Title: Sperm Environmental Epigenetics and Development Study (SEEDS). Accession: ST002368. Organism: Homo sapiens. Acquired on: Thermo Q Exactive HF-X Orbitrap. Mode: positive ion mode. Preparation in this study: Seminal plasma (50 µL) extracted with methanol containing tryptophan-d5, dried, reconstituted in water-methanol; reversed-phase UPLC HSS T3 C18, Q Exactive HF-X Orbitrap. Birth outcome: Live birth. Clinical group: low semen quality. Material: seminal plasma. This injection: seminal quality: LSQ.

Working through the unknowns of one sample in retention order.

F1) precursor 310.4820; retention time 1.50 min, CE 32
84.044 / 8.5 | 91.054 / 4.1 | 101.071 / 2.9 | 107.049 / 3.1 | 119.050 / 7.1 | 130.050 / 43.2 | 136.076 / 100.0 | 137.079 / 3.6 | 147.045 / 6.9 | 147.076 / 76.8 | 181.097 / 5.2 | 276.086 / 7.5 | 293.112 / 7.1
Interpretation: By mass alone: 84.044 C4H6NO+. No confident formula. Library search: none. The spectrum may be mixed.

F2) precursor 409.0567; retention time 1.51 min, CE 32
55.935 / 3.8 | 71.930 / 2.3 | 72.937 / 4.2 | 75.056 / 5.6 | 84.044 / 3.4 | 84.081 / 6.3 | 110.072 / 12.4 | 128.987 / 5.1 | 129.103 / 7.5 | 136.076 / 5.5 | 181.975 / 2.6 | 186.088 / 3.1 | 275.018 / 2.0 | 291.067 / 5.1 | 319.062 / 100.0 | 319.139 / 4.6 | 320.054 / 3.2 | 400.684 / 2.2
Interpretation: By mass alone: 136.076 C8H10NO+, 129.103 C6H13N2O+, 110.072 C5H8N3+, 84.081 C5H10N+, 75.056 C2H7N2O+. No confident formula. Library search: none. The spectrum may be mixed.

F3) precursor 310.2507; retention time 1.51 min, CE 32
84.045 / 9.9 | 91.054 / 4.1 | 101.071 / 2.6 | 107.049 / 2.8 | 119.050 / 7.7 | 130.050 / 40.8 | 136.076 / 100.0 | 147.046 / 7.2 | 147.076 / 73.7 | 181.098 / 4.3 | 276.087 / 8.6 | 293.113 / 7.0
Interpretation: By mass alone: 136.076 C8H10NO+, 84.045 C4H6NO+. Possible markers: 136.076 (tyrosine immonium). No confident formula. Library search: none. The spectrum may be mixed.

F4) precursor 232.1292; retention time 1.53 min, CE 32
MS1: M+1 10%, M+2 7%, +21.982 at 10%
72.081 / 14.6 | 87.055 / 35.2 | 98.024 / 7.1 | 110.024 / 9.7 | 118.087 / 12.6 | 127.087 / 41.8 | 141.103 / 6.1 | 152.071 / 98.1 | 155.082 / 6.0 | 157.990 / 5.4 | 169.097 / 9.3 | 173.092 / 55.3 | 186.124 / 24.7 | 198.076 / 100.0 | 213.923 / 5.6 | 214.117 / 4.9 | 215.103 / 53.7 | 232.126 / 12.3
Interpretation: C9H18N3O4+; most likely C9H17N3O4 as [M+H]+. No structure assigned. Class: Carboxylic acids and derivatives. Confidence 0.97.
Assigned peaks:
- 215.103: C9H15N2O4+ loss of NH3
- 186.124: C8H16N3O2+ loss of CH2O2
- 173.092: C7H13N2O3+ loss of C2H5NO
- 169.097: C8H13N2O2+ loss of CH5NO2
- 155.082: C7H11N2O2+ loss of C2H7NO2
- 152.071: C8H10NO2+ loss of CH8N2O2
- 141.103: C7H13N2O+ loss of C2H5NO3
- 127.087: C6H11N2O+ loss of C3H7NO3
- 118.087: C5H12NO2+ loss of C4H6N2O2
- 110.024: C5H4NO2+ loss of C4H14N2O2
- 98.024: C4H4NO2+ loss of C5H14N2O2
- 87.055: C3H7N2O+ loss of C6H11NO3
- 72.081: C4H10N+ loss of C5H8N2O4
Possible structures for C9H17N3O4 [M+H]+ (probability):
- Asn-Val, CC(C)C(NC(=O)C(N)CC(N)=O)C(=O)O (32%)
- other (68%)

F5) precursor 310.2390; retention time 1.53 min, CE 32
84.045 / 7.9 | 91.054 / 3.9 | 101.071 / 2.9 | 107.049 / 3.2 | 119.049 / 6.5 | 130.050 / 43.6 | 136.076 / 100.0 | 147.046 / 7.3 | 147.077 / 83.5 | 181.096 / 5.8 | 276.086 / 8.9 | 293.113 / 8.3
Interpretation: By mass alone: 136.076 C8H10NO+, 130.050 C5H8NO3+, 84.045 C4H6NO+. Possible markers: 136.076 (tyrosine immonium). No confident formula. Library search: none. The spectrum may be mixed.

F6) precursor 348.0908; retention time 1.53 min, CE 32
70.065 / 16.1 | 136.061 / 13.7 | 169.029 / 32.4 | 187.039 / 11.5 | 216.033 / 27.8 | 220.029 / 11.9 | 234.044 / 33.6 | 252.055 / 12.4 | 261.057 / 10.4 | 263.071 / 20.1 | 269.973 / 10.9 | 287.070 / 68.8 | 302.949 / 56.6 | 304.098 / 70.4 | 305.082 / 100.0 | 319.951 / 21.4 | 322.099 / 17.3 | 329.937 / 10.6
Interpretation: By mass alone: 70.065 C4H8N+. Possible markers: 70.065 (proline immonium). No confident formula. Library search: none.

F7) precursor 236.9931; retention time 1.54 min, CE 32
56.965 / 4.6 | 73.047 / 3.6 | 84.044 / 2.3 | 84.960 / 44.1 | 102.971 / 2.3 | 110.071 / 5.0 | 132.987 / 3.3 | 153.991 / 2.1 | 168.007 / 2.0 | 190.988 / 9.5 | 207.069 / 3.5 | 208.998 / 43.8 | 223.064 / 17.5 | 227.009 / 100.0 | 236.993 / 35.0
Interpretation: Mass differences fit CO to 208.998. No confident formula. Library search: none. The spectrum may be mixed.

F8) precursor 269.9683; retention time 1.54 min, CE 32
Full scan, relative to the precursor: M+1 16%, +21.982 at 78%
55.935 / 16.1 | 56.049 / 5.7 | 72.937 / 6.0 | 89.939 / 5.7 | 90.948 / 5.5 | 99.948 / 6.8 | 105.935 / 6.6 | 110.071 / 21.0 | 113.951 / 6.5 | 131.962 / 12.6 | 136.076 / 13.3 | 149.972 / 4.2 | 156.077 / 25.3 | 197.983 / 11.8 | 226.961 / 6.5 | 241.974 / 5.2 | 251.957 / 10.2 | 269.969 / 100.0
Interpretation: Likely inorganic or metal-containing ion. Confidence 0.65.

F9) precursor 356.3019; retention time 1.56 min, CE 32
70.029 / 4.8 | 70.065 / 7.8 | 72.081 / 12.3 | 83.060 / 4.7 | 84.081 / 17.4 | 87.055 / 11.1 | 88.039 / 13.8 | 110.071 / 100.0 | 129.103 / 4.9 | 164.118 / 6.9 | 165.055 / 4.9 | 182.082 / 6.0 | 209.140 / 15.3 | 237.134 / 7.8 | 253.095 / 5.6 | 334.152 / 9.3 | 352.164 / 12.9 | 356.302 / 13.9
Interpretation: By mass alone: 164.118 C9H14N3+, 110.071 C5H8N3+, 88.039 C3H6NO2+, 87.055 C3H7N2O+, 84.081 C5H10N+, 72.081 C4H10N+, 70.065 C4H8N+. Possible markers: 110.071 (histidine immonium), 84.081 (lysine or pipecolate immonium). Formula candidates: C18H38N5O2+ 0.17. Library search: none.

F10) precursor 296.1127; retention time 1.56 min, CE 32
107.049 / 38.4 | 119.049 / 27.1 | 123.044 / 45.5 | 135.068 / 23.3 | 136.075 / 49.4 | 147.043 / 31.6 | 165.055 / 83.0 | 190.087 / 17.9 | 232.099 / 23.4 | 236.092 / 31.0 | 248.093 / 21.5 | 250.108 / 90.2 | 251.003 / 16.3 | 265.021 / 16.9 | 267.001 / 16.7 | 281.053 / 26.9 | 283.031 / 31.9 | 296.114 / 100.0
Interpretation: C14H18NO6+; most likely C14H17NO6 as [M+H]+. No structure assigned. Class: Carboxylic acids and derivatives. Confidence 0.84.
Assigned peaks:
- 296.114: C14H18NO6+ (precursor)
- 250.108: C13H16NO4+ loss of CH2O2
- 248.093: C13H14NO4+ loss of CH4O2
- 236.092: C12H14NO4+ loss of C2H4O2
- 190.087: C11H12NO2+ loss of C3H6O4
- 165.055: C9H9O3+ loss of C5H9NO3
- 136.075: C8H10NO+ loss of C6H8O5
- 135.068: C8H9NO+•
- 123.044: C7H7O2+ loss of C7H11NO4
- 119.049: C8H7O+ loss of C6H11NO5
- 107.049: C7H7O+ loss of C7H11NO5
Possible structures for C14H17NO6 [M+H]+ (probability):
- CC(CC(=O)O)C(=O)NC(Cc1ccc(O)cc1)C(=O)O (14%)
- COC(=O)CCC(=O)NC(Cc1ccc(O)cc1)C(=O)O (in silico) (4%)
- other (82%)

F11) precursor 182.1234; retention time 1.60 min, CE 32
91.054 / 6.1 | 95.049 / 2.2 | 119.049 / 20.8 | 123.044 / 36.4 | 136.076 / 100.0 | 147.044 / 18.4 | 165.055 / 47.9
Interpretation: No confident formula. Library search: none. The spectrum may be mixed.

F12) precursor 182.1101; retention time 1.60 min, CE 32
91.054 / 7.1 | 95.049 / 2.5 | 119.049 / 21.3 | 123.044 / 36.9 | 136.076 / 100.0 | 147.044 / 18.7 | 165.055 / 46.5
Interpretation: No confident formula. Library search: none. The spectrum may be mixed.

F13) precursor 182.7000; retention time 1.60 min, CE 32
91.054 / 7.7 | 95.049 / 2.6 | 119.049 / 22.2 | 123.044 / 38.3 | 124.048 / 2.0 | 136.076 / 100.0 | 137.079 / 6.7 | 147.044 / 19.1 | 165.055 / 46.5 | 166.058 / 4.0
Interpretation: No confident formula. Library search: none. The spectrum may be mixed.

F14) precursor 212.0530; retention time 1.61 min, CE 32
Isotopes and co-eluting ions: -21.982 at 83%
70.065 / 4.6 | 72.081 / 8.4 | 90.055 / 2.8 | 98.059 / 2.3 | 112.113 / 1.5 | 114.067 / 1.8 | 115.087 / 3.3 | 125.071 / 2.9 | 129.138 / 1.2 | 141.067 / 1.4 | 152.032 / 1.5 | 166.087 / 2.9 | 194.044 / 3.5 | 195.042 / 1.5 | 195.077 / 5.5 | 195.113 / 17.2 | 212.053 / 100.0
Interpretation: The ion is C7H11NNaO5+. This ion alone may not settle the call.

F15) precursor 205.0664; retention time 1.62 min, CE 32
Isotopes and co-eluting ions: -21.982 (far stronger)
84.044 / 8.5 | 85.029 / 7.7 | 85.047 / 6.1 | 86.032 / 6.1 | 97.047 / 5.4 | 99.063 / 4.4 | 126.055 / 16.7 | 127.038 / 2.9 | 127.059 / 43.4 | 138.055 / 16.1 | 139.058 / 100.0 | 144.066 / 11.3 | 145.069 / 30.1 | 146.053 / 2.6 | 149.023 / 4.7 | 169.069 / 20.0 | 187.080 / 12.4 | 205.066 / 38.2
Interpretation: By mass alone: 144.066 C6H10NO3+. No confident formula. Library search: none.

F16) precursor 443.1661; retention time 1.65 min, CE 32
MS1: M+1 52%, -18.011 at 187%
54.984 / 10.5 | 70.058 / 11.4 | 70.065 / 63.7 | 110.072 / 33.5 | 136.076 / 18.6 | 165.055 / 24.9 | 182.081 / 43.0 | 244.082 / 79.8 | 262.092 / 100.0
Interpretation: By mass alone: 136.076 C8H10NO+, 70.065 C4H8N+. Possible markers: 136.076 (tyrosine immonium), 70.065 (proline immonium). No confident formula. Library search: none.

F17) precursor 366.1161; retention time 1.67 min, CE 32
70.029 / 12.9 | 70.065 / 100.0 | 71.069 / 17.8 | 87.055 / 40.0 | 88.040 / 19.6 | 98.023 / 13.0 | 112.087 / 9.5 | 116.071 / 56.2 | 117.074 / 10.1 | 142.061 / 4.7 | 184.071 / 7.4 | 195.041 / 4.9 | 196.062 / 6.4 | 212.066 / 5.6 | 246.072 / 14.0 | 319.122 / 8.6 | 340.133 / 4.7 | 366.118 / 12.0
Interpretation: [M+Na]+ of C15H21NO8; probably N-Fructosyl tyrosine, O=C(O)C(Cc1ccc(O)cc1)NCC1(O)OC(CO)C(O)C1O or a near isomer. Class: Carboxylic acids and derivatives. This ion alone may not settle the call. Confidence 0.78. The spectrum may be mixed.
Assigned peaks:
- 366.118: C15H21NNaO8+ (precursor)
- 116.071: C5H10NO2+
- 98.023: C4H4NO2+
- 88.040: C3H6NO2+
- 70.065: C4H8N+
- 70.029: C3H4NO+

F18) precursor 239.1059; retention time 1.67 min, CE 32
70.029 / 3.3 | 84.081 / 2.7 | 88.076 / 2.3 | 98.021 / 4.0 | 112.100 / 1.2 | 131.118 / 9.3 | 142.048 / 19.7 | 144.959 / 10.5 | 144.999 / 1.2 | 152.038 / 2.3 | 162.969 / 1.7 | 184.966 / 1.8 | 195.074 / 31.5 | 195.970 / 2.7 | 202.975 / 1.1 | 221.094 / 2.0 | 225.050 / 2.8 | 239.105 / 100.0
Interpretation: Ion formula probably C8H19N2O4S+. The spectrum may be mixed.

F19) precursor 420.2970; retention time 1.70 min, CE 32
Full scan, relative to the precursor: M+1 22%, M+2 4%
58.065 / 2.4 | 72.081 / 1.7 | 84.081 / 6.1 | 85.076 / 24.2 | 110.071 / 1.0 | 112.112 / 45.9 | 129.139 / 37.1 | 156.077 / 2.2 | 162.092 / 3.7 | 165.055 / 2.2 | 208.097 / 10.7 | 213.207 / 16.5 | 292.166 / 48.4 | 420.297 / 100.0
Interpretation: Formula candidates: C22H38N5O3+ 0.69. Top candidate: [M+H]+ of C22H37N5O3. Under C22H38N5O3+: assigned ions: 292.166 C15H22N3O3+, 213.207 C11H25N4+, 208.097 C11H14NO3+, 165.055 C9H9O3+, 162.092 C10H12NO+, 156.077 C6H10N3O2+, 129.139 C7H17N2+, 112.112 C7H14N+, 85.076 C4H9N2+, 84.081 C5H10N+, 58.065 C3H8N+. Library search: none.

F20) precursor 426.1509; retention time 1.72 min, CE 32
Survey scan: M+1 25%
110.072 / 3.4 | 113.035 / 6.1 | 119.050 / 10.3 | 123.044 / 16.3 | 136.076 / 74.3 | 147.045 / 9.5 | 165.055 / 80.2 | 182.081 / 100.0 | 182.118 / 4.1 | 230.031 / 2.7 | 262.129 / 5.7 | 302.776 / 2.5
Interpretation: Formula candidates: C18H24N3O9+ 0.90. Top candidate: [M+H]+ of C18H23N3O9. Under C18H24N3O9+: assigned ions: 262.129 C11H20NO6+, 182.118 C10H16NO2+, 182.081 C9H12NO3+, 165.055 C9H9O3+, 147.045 C9H7O2+, 136.076 C8H10NO+, 123.044 C7H7O2+, 119.050 C8H7O+, 113.035 C4H5N2O2+. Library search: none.

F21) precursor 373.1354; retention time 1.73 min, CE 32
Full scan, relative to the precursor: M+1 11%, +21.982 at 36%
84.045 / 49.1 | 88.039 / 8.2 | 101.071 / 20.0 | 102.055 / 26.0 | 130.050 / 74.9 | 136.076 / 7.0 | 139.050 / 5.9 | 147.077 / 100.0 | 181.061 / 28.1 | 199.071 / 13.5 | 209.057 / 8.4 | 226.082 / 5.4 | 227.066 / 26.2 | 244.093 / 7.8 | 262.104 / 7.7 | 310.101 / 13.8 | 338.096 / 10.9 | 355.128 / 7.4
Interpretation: C14H21N4O8+; most likely C14H20N4O8 as [M+H]+. No structure assigned. Confidence 0.87.
Assigned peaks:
- 262.104: C9H16N3O6+ loss of C5H5NO2
- 244.093: C9H14N3O5+ loss of C5H7NO3
- 227.066: C9H11N2O5+ loss of C5H10N2O3
- 226.082: C9H12N3O4+ loss of C5H9NO4
- 199.071: C8H11N2O4+ loss of C6H10N2O4
- 181.061: C8H9N2O3+ loss of C6H12N2O5
- 147.077: C5H11N2O3+
- 139.050: C6H7N2O2+
- 136.076: C8H10NO+
- 130.050: C5H8NO3+
- 102.055: C4H8NO2+
- 101.071: C4H9N2O+
- 88.039: C3H6NO2+
- 84.045: C4H6NO+
Possible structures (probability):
- NC(=O)CCC(NC(=O)C(CC(=O)O)NC(=O)C1CCC(=O)N1)C(=O)O as [M+H]+ (in silico) (8%)
- Glu-Asp-Gln, NC(=O)CCC(NC(=O)C(CC(=O)O)NC(=O)C(N)CCC(=O)O)C(=O)O as [M+H-H2O]+ (6%)
- other (86%)

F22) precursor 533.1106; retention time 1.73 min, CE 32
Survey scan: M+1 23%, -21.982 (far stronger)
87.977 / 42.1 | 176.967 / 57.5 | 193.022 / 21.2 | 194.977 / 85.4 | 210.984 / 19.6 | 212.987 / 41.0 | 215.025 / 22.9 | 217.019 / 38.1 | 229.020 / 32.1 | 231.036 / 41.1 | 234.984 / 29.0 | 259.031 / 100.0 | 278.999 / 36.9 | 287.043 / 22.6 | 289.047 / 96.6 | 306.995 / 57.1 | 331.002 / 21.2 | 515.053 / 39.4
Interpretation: Formula candidates: C13H27N4NaO15P+ 0.16. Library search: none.

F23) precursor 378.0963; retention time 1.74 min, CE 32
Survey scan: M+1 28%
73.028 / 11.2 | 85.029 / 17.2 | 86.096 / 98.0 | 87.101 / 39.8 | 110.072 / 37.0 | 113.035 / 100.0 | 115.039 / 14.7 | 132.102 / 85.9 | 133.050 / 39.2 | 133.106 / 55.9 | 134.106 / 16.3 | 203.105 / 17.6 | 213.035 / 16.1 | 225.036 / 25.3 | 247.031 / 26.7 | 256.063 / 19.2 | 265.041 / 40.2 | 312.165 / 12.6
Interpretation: By mass alone: 133.050 C5H9O4+, 132.102 C6H14NO2+, 115.039 C5H7O3+, 113.035 C4H5N2O2+, 110.072 C5H8N3+, 86.096 C5H12N+, 85.029 C4H5O2+, 73.028 C3H5O2+. Possible markers: 110.072 (histidine immonium), 86.096 (leucine or isoleucine immonium). Formula candidates: C13H20N3O8S+ 0.27. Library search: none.

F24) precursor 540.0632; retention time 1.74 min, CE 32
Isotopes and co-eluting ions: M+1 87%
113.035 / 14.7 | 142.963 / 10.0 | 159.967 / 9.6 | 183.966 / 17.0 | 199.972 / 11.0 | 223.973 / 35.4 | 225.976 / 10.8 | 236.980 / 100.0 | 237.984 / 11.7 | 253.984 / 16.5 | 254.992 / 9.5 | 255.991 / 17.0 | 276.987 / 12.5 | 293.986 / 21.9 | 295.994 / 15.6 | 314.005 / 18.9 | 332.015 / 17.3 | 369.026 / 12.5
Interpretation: Likely inorganic or metal-containing ion. Confidence 0.80.

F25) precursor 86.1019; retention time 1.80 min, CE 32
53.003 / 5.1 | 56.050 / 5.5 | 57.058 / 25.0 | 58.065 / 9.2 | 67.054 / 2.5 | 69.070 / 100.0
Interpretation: No confident formula. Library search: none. The spectrum may be mixed.
